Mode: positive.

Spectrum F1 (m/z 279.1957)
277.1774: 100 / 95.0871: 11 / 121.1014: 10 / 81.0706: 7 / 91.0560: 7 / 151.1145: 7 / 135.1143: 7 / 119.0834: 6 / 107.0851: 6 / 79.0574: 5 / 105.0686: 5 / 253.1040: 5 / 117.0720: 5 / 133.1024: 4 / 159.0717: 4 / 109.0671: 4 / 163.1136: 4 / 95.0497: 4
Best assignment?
Ion formula probably C17H27O3+. The call may need more than this one scan. Retention time: 5.3 min.

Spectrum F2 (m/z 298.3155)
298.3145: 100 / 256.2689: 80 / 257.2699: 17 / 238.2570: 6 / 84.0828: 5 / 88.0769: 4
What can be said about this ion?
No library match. No confident formula. Losses from the precursor: C3H6 to 256.2689. By mass alone: 88.0769 C4H10NO+. Retention time: 8.8 min.

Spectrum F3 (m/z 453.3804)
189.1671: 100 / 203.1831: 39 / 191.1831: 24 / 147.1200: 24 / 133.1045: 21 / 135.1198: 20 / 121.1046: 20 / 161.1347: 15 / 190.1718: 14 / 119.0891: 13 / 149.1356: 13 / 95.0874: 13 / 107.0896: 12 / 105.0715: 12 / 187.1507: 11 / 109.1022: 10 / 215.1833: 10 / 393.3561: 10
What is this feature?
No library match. No confident formula. By mass alone: 109.1022 C8H13+. Retention time: 8.5 min.

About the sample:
Species: Homo sapiens
MS platform: maXis
Study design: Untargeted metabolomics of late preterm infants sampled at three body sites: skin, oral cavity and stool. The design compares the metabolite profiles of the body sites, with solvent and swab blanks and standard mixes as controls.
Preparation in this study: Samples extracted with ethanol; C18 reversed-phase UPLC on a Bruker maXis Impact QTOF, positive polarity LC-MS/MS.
Material: oral cavity swab
Method: C18 RP-UPLC maXis Impact positive mode
Clinical group: healthy late preterm infant
MassIVE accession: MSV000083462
